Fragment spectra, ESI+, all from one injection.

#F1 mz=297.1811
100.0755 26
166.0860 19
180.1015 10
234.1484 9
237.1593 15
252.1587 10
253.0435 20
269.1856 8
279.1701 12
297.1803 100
Precursor loses H2O to 279.1701, CO to 269.1856, CH3NO to 252.1587, C2H4O2 to 237.1593. Low-mass fragments fit 100.0755 C5H10NO+. Formula: undetermined. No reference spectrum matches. Retention time: 219 s.

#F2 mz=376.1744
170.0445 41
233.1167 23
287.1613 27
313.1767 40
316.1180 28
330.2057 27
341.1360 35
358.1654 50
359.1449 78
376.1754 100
The ion is C20H26NO6+. Estimated probability 0.96. Retention time: 219 s.
Peaks: 170.0445 C7H8NO4+ | 233.1167 C14H17O3+ | 316.1180 C17H18NO5+ loss of C3H8O | 358.1654 C20H24NO5+ loss of H2O | 376.1754 C20H26NO6+ (precursor)

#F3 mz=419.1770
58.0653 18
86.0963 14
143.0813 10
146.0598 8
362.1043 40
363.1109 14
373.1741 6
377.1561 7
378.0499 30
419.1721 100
Low-mass fragments fit 143.0813 C6H11N2O2+, 86.0963 C5H12N+, 58.0653 C3H8N+. Formula: undetermined. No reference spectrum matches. Retention time: 220 s.

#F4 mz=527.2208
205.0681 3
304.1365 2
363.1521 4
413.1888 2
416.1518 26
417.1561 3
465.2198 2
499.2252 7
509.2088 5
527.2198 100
Ion formula probably C22H36N2NaO11+. Estimated probability 0.51. Retention time: 220 s.
Peaks: 205.0681 C6H14NaO6+ | 304.1365 C11H23NNaO7+ | 363.1521 C16H24N2NaO6+ | 413.1888 C17H30N2NaO8+ | 416.1518 C16H27NNaO10+ | 465.2198 C21H34N2NaO8+ loss of CH2O3 | 499.2252 C21H36N2NaO10+ loss of CO | 509.2088 C22H34N2NaO10+ loss of H2O | 527.2198 C22H36N2NaO11+ (precursor)

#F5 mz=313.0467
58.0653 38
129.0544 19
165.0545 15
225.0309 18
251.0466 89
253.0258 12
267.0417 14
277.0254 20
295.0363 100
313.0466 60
Likely formula C14H13ClO6 ([M+H]+, ion C14H14ClO6+). Estimated probability 0.82. Retention time: 220 s.
Peaks: 129.0544 C6H9O3+ | 165.0545 C9H9O3+ | 225.0309 C11H10ClO3+ loss of C3H4O3 | 251.0466 C13H12ClO3+ loss of CH2O3 | 253.0258 C12H10ClO4+ loss of C2H4O2 | 267.0417 C13H12ClO4+ loss of CH2O2 | 277.0254 C14H10ClO4+ loss of 2 H2O | 295.0363 C14H12ClO5+ loss of H2O | 313.0466 C14H14ClO6+ (precursor)

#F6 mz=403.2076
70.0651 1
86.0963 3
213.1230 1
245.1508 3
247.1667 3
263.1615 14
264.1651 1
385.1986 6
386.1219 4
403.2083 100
Low-mass fragments fit 86.0963 C5H12N+, 70.0651 C4H8N+. Formula: undetermined. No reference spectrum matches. Retention time: 220 s.

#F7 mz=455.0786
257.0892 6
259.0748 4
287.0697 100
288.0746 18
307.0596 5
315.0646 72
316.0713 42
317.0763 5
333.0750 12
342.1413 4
Formula: undetermined. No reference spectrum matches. Retention time: 221 s.

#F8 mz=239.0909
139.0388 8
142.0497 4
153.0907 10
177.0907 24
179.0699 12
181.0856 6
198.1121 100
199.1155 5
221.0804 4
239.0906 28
Likely formula C12H14O5 ([M+H]+, ion C12H15O5+). Much of the strong signal is not assigned to this ion. Retention time: 221 s.

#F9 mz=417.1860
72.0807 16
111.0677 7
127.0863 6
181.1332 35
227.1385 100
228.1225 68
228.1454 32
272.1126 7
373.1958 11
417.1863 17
Ion formula probably C21H30NaO7+. This scan alone may not settle the call. Much of the strong signal is not assigned to this ion. Retention time: 221 s.

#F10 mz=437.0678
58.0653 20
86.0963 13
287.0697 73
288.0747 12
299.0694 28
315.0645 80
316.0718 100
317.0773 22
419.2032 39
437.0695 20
Low-mass fragments fit 86.0963 C5H12N+, 58.0653 C3H8N+. Candidate ion formulas, none certain: C15H21N2O9S2+ (81% of fragment height). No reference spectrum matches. Retention time: 222 s.

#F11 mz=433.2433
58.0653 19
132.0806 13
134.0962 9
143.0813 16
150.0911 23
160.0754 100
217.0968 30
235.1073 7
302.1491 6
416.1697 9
Ion formula probably C22H33N4O5+. Estimated probability 0.67. Retention time: 222 s.
Peaks: 58.0653 C3H8N+ | 132.0806 C9H10N+ | 134.0962 C9H12N+ | 143.0813 C6H11N2O2+ | 150.0911 C9H12NO+ | 160.0754 C10H10NO+ | 217.0968 C12H13N2O2+ | 235.1073 C12H15N2O3+ | 302.1491 C16H20N3O3+
Ranked candidates for C22H32N4O5 [M+H]+: CC(C)CC1NC(=O)C(C)N(C)C(=O)CNC(=O)C(C(O)c2ccccc2)N(C)C1=O: 0.22 | other: 0.78

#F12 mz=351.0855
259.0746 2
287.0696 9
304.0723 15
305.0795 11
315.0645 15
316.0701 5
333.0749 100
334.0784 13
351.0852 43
Likely formula C20H14O6 ([M+H]+, ion C20H15O6+). Estimated probability 0.88. Retention time: 222 s.
Peaks: 287.0696 C19H11O3+ loss of CH2O2 + H2O | 304.0723 C19H12O4+• | 305.0795 C19H13O4+ loss of CH2O2 | 315.0645 C20H11O4+ loss of 2 H2O | 333.0749 C20H13O5+ loss of H2O | 351.0852 C20H15O6+ (precursor)
Ranked candidates for C20H14O6 [M+H]+: 4,7,8,9,10-pentahydroxy-8,9-dihydro-7H-perylen-3-one, O=C1C=Cc2c3ccc(O)c4c3c(c3ccc(O)c1c23)C(O)C(O)C4O: 0.23 | Stemphyltoxin II, O=C1CCC2(O)c3c(ccc(O)c31)-c1ccc(O)c3c1C2C1OC1C3=O: 0.20 | Alteichin, O=C1CC(O)C2c3c(ccc(O)c31)-c1ccc(O)c3c1C2(O)C=CC3=O: 0.16 | other: 0.41

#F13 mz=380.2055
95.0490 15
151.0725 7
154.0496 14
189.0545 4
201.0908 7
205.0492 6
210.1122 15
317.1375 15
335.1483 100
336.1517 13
Likely formula C20H26O6 ([M+NH4]+, ion C20H30NO6+). This scan alone may not settle the call. Estimated probability 0.79. Retention time: 223 s.
Peaks: 95.0490 C6H7O+ | 154.0496 C7H8NO3+ | 189.0545 C11H9O3+ | 201.0908 C13H13O2+ | 205.0492 C11H9O4+ | 210.1122 C11H16NO3+ | 317.1375 C18H21O5+ loss of C2H9NO | 335.1483 C18H23O6+ loss of C2H7N

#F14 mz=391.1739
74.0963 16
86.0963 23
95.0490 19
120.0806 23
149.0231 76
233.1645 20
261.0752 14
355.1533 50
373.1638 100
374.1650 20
Precursor loses H2O to 373.1638, 2 H2O to 355.1533. Low-mass fragments fit 120.0806 C8H10N+, 95.0490 C6H7O+, 86.0963 C5H12N+, 74.0963 C4H12N+. Formula: undetermined. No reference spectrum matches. Retention time: 224 s.

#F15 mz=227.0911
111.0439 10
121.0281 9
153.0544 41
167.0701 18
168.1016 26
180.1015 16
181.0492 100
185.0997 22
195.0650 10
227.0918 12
Ion formula probably C11H15O5+. Estimated probability 0.83. Retention time: 224 s.
Peaks: 111.0439 C6H7O2+ | 121.0281 C7H5O2+ | 153.0544 C8H9O3+ loss of C3H6O2 | 167.0701 C9H11O3+ loss of C2H4O2 | 181.0492 C9H9O4+ loss of C2H6O | 195.0650 C10H11O4+ loss of CH4O | 227.0918 C11H15O5+ (precursor)

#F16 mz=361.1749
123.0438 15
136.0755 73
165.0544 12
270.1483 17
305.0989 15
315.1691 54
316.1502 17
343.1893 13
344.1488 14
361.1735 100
Ion formula probably C19H25N2O5+. Estimated probability 0.56. Retention time: 225 s.
Peaks: 123.0438 C7H7O2+ | 136.0755 C8H10NO+ | 165.0544 C9H9O3+ | 270.1483 C17H20NO2+ loss of C2H5NO3 | 315.1691 C18H23N2O3+ loss of CH2O2 | 344.1488 C19H22NO5+ loss of NH3 | 361.1735 C19H25N2O5+ (precursor)

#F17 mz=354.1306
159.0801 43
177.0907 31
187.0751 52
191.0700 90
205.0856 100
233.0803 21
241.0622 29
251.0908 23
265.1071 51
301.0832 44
Reads as calcium adduct ion (CaC11H26N2O8+). Estimated probability 0.66. Retention time: 226 s.

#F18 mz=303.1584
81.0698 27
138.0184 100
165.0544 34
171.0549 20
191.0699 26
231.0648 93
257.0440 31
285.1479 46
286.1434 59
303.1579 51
The ion is C18H23O4+. This scan alone may not settle the call. Estimated probability 0.97. Retention time: 226 s.
Peaks: 81.0698 C6H9+ | 165.0544 C9H9O3+ | 191.0699 C11H11O3+ | 231.0648 C13H11O4+ loss of C5H12 | 285.1479 C18H21O3+ loss of H2O | 303.1579 C18H23O4+ (precursor)

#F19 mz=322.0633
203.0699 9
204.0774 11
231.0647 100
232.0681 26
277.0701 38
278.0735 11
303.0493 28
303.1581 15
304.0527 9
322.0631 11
Likely formula C15H12O8 ([M+H]+, ion C15H13O8+). The selected precursor is its M+1 isotope peak. Estimated probability 0.86. Retention time: 227 s.

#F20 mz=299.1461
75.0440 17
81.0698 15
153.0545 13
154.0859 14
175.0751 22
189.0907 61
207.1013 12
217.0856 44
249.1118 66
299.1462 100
Ion formula probably C13H24NaO6+. This ion alone may not settle the call. Estimated probability 0.84. Retention time: 227 s.
Peaks: 75.0440 C3H7O2+ | 81.0698 C6H9+ | 153.0545 C8H9O3+ | 175.0751 C11H11O2+ | 189.0907 C12H13O2+ | 207.1013 C12H15O3+ loss of CH9NaO3 | 299.1462 C13H24NaO6+ (precursor)

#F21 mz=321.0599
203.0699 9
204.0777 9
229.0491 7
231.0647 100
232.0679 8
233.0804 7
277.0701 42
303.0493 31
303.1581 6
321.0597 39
[M+H]+ of C15H12O8; a weak lead is alternarian acid, COc1cc(O)c(C(=O)O)c(-c2c(C)cc(C(=O)O)oc2=O)c1 or something close to it. Estimated probability 0.55. Retention time: 228 s.
Peaks: 203.0699 C12H11O3+ | 229.0491 C13H9O4+ loss of C2H4O4 | 231.0647 C13H11O4+ loss of C2H2O4 | 233.0804 C13H13O4+ loss of C2O4 | 277.0701 C14H13O6+ loss of CO2 | 303.0493 C15H11O7+ loss of H2O | 321.0597 C15H13O8+ (precursor)
Ranked candidates for C15H12O8 [M+H]+: alternarian acid, COc1cc(O)c(C(=O)O)c(-c2c(C)cc(C(=O)O)oc2=O)c1: 0.10 | Alternatain B, COc1cc(O)c(C(=O)O)c(-c2cc(=O)oc(C(=O)O)c2C)c1: 0.05 | other: 0.85

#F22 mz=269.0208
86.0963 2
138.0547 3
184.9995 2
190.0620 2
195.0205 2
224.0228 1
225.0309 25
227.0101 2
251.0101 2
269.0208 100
Likely metal adduct ion. Estimated probability 0.59. Retention time: 228 s.

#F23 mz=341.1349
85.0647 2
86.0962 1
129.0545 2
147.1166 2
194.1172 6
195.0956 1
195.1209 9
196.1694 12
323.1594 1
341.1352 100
Low-mass fragments fit 147.1166 C11H15+, 129.0545 C6H9O3+, 86.0962 C5H12N+, 85.0647 C5H9O+. Formula: undetermined. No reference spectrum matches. Retention time: 228 s.

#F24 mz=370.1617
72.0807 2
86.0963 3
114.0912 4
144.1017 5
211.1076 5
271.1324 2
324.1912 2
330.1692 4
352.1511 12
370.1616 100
Ion formula probably C19H25NNaO5+. Estimated probability 0.65. Retention time: 229 s.
Peaks: 72.0807 C4H10N+ | 86.0963 C5H12N+ | 114.0912 C6H12NO+ | 144.1017 C7H14NO2+ | 271.1324 C17H19O3+ loss of C2H6NNaO2 | 330.1692 C19H24NO4+ loss of HNaO | 352.1511 C19H23NNaO4+ loss of H2O | 370.1616 C19H25NNaO5+ (precursor)

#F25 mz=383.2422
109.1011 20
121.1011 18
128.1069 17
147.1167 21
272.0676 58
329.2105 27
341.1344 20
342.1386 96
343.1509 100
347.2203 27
Precursor loses 2 H2O to 347.2203, 3 H2O to 329.2105. Low-mass fragments fit 147.1167 C11H15+, 128.1069 C7H14NO+, 121.1011 C9H13+, 109.1011 C8H13+. Formula: undetermined. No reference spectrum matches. Retention time: 229 s.

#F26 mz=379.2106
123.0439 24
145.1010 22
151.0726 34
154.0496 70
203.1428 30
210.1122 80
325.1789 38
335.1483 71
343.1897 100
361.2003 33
Likely formula C21H30O6 ([M+H]+, ion C21H31O6+). Estimated probability 0.84. Retention time: 229 s.
Peaks: 123.0439 C7H7O2+ | 145.1010 C11H13+ | 203.1428 C14H19O+ | 325.1789 C21H25O3+ loss of 3 H2O | 335.1483 C18H23O6+ loss of C3H8 | 343.1897 C21H27O4+ loss of 2 H2O | 361.2003 C21H29O5+ loss of H2O

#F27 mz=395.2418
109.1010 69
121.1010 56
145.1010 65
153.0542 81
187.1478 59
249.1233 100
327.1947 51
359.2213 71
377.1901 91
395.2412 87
Precursor loses 2 H2O to 359.2213. Low-mass fragments fit 153.0542 C8H9O3+, 145.1010 C11H13+, 121.1010 C9H13+, 109.1010 C8H13+. Formula: undetermined. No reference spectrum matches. Retention time: 229 s.

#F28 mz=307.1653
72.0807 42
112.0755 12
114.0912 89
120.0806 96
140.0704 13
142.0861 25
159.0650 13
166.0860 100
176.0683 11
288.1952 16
[M+H]+ of C16H22N2O4; a weak lead is Acetyl-valyl-phenylalanine, CC(=O)NC(C(=O)NC(Cc1ccccc1)C(=O)O)C(C)C or something close to it. Class: Carboxylic acids and derivatives. Estimated probability 0.53. Retention time: 229 s.
Peaks: 72.0807 C4H10N+ | 112.0755 C6H10NO+ | 114.0912 C6H12NO+ | 120.0806 C8H10N+ | 140.0704 C7H10NO2+ | 142.0861 C7H12NO2+ | 159.0650 C7H11O4+ | 166.0860 C9H12NO2+
Ranked candidates for C16H22N2O4 [M+H]+: Acetyl-valyl-phenylalanine, CC(=O)NC(C(=O)NC(Cc1ccccc1)C(=O)O)C(C)C: 0.53 | other: 0.47

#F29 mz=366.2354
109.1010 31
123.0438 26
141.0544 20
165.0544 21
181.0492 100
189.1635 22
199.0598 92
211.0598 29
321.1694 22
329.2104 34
Low-mass fragments fit 141.0544 C7H9O3+, 123.0438 C7H7O2+, 109.1010 C8H13+. Formula: undetermined. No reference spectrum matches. Retention time: 230 s.

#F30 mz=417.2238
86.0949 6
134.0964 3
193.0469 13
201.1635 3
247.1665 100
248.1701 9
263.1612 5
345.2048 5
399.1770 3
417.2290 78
Formula: undetermined. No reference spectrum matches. Retention time: 230 s.

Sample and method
Sample origin: Alternaria
Instrument: Q Exactive
Run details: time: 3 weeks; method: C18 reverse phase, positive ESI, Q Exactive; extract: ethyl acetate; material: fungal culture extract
Title: Chemical and Genetic Fungal Diversity
